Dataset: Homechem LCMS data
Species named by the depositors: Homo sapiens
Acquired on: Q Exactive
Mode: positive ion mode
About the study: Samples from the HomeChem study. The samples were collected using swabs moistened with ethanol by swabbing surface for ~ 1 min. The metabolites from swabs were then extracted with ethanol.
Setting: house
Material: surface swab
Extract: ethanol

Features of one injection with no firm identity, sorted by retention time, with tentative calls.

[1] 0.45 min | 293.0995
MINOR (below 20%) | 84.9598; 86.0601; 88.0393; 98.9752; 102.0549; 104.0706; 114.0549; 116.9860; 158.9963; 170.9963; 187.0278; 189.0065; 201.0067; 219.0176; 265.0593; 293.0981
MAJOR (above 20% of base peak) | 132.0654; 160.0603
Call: Tentatively EDTA, O=C(O)CN(CCN(CC(=O)O)CC(=O)O)CC(=O)O (C10H16N2O8, [M+H]+).
Peak assignments: m/z 86.0601 C4H8NO+; m/z 88.0393 C3H6NO2+; m/z 102.0549 C4H8NO2+; m/z 114.0549 C5H8NO2+; m/z 132.0654 C5H10NO3+; m/z 160.0603 C6H10NO4+; m/z 293.0981 precursor
Possible structures for C10H16N2O8 [M+H]+ (probability): EDTA, O=C(O)CN(CCN(CC(=O)O)CC(=O)O)CC(=O)O: 58%; CN(CCN(C)C(C(=O)O)C(=O)O)C(C(=O)O)C(=O)O: 6%; C=COON(CCN(CC(=O)O)CC(=O)O)OOC=C: 4%; O=CC(O)N(CCN(CC(=O)O)CC(=O)O)CC(=O)O: 3%; O=COCN(CCN(COC=O)CC(=O)O)CC(=O)O: 3%; not listed: 26%

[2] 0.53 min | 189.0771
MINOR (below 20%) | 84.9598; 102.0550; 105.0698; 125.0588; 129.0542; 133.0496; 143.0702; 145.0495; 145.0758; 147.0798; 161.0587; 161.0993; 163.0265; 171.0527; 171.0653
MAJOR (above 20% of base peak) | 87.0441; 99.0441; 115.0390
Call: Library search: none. No confident formula. Low-mass fragments fit 115.0390 C5H7O3+, 99.0441 C5H7O2+, 87.0441 C4H7O2+.

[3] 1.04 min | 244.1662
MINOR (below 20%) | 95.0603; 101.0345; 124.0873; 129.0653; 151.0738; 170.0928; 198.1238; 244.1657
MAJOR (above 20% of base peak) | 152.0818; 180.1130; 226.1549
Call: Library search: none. Ranked ion formulas (unconfirmed): C11H22N3O3+, score 0.62. Top candidate: [M+H]+ of C11H21N3O3. Assuming C11H22N3O3+: assigned ions: 226.1549 C11H20N3O2+, 180.1130 C9H14N3O+. Neutral losses: H2O to 226.1549.

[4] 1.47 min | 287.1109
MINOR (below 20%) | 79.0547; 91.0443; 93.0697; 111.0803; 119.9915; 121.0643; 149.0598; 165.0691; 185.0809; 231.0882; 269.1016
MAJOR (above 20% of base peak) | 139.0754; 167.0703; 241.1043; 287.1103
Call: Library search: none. Ranked ion formulas (unconfirmed): C11H20NaO7+, score 0.36. Neutral losses: CH2O2 to 241.1043. Low-mass fragments fit 111.0803 C7H11O+, 93.0697 C7H9+, 79.0547 C6H7+.

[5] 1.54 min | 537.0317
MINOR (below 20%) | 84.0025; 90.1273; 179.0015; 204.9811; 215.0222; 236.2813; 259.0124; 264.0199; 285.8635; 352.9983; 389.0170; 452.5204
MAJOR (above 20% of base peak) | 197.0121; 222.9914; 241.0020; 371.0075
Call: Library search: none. Ranked ion formulas (unconfirmed): C20H18NaO14S+, score 0.10.

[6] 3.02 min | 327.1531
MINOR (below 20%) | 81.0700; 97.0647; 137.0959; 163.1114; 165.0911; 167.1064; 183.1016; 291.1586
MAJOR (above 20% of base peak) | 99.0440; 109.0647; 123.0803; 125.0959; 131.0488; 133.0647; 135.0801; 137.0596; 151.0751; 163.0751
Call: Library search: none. No confident formula. Low-mass fragments fit 165.0911 C10H13O2+, 163.1114 C11H15O+, 137.0959 C9H13O+, 109.0647 C7H9O+, 99.0440 C5H7O2+, 97.0647 C6H9O+, 81.0700 C6H9+.

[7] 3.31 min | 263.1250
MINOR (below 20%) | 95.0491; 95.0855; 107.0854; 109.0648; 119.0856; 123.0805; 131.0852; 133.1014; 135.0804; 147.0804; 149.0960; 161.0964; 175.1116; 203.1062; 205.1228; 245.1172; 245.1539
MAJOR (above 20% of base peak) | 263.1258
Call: The ion is C13H20NaO4+. This ion alone may not settle the call.
Peak assignments: m/z 95.0491 C6H7O+; m/z 95.0855 C7H11+; m/z 107.0854 C8H11+; m/z 109.0648 C7H9O+; m/z 119.0856 C9H11+; m/z 131.0852 C10H11+; m/z 133.1014 C10H13+; m/z 147.0804 C10H11O+; m/z 161.0964 C11H13O+; m/z 175.1116 C12H15O+ loss of CH5NaO3; m/z 203.1062 C13H15O2+ loss of H5NaO2; m/z 205.1228 C13H17O2+ loss of H3NaO2; m/z 263.1258 precursor

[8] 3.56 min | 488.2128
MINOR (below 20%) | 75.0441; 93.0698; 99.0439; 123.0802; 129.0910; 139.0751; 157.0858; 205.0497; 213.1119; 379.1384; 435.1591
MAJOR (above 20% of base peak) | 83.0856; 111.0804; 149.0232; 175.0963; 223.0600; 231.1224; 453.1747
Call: Best ion formula, uncertain: C22H34NO11+.
Peak assignments: m/z 75.0441 C3H7O2+; m/z 83.0856 C6H11+; m/z 111.0804 C7H11O+; m/z 129.0910 C7H13O2+; m/z 139.0751 C8H11O2+; m/z 149.0232 C8H5O3+; m/z 157.0858 C8H13O3+; m/z 175.0963 C8H15O4+; m/z 205.0497 C11H9O4+; m/z 213.1119 C11H17O4+; m/z 223.0600 C11H11O5+; m/z 231.1224 C11H19O5+; m/z 379.1384 C19H23O8+; m/z 453.1747 C22H29O10+ loss of H2O + NH3

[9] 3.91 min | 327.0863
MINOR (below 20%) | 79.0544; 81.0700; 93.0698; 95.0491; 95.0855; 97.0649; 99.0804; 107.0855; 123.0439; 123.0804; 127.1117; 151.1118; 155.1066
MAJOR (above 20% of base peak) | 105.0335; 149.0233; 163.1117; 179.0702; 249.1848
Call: Ion C18H15O6+, likely [M+H]+ of C18H14O6; structure open.
Peak assignments: m/z 79.0544 C6H7+; m/z 81.0700 C6H9+; m/z 93.0698 C7H9+; m/z 95.0491 C6H7O+; m/z 97.0649 C6H9O+; m/z 105.0335 C7H5O+; m/z 123.0439 C7H7O2+; m/z 149.0233 C8H5O3+; m/z 179.0702 C10H11O3+

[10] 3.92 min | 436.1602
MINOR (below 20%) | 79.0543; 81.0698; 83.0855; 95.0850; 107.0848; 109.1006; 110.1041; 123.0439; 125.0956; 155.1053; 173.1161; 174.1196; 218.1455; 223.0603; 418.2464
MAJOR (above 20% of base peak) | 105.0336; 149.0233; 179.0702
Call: Ion C21H26NO9+, likely [M+NH4]+ of C21H22O9; structure open.
Peak assignments: m/z 79.0543 C6H7+; m/z 81.0698 C6H9+; m/z 83.0855 C6H11+; m/z 95.0850 C7H11+; m/z 105.0336 C7H5O+; m/z 107.0848 C8H11+; m/z 109.1006 C8H13+; m/z 123.0439 C7H7O2+; m/z 149.0233 C8H5O3+; m/z 179.0702 C10H11O3+; m/z 223.0603 C11H11O5+

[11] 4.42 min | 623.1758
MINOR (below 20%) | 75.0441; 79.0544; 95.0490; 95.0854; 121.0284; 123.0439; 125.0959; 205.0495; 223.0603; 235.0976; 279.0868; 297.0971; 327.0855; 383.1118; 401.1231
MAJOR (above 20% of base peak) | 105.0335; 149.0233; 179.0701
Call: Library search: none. Ranked ion formulas (unconfirmed): C32H31O13+, score 0.72. Top candidate: [M+H]+ of C32H30O13. Assuming C32H31O13+: peaks explained: 297.0971 C14H17O7+, 279.0868 C14H15O6+, 223.0603 C11H11O5+, 205.0495 C11H9O4+, 179.0701 C10H11O3+, 149.0233 C8H5O3+, 123.0439 C7H7O2+, 105.0335 C7H5O+, 95.0490 C6H7O+, 79.0544 C6H7+.

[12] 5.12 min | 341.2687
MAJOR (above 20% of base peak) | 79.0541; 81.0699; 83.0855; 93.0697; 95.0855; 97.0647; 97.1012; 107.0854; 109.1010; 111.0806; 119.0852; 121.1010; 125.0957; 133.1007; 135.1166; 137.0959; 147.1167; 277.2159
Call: Tentatively the lipid FA 18:2;O2 ethyl ester (C20H36O4, [M+H]+).
Peak assignments: m/z 79.0541 C6H7+; m/z 81.0699 C6H9+; m/z 83.0855 C6H11+; m/z 93.0697 C7H9+; m/z 95.0855 C7H11+; m/z 97.0647 C6H9O+; m/z 97.1012 C7H13+; m/z 107.0854 C8H11+; m/z 109.1010 C8H13+; m/z 111.0806 C7H11O+; m/z 119.0852 C9H11+; m/z 133.1007 C10H13+; m/z 135.1166 C10H15+; m/z 137.0959 C9H13O+; m/z 147.1167 C11H15+; m/z 277.2159 C18H29O2+ loss of C2H8O2

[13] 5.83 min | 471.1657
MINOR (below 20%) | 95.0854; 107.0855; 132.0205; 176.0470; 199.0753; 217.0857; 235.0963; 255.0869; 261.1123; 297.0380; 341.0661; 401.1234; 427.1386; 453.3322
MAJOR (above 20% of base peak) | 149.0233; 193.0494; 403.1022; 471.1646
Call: Best ion formula, uncertain: C25H27O9+.
Peak assignments: m/z 95.0854 C7H11+; m/z 149.0233 C8H5O3+; m/z 193.0494 C10H9O4+; m/z 199.0753 C13H11O2+; m/z 217.0857 C13H13O3+; m/z 261.1123 C15H17O4+; m/z 401.1234 C21H21O8+ loss of C4H6O; m/z 403.1022 C20H19O9+ loss of C5H8; m/z 427.1386 C23H23O8+ loss of C2H4O; m/z 471.1646 precursor
Possible structures for C25H26O9 [M+H]+ (probability): O=C1OCCCCCOC(=O)c2ccc(cc2)C(=O)OCCOCCOC(=O)c2ccc1cc2 (in silico): 9%; CC1(C)COC(=O)c2ccc(cc2)C(=O)OCCOCCOC(=O)c2ccc(cc2)C(=O)OC1 (in silico): 3%; not listed: 88%

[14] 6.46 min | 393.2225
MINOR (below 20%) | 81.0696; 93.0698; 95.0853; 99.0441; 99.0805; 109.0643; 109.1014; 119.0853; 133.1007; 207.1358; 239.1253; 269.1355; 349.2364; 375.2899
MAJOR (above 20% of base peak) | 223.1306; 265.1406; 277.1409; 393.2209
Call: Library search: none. No confident formula. Low-mass fragments fit 133.1007 C10H13+, 119.0853 C9H11+, 109.1014 C8H13+, 99.0805 C6H11O+, 99.0441 C5H7O2+, 95.0853 C7H11+, 93.0698 C7H9+, 81.0696 C6H9+.
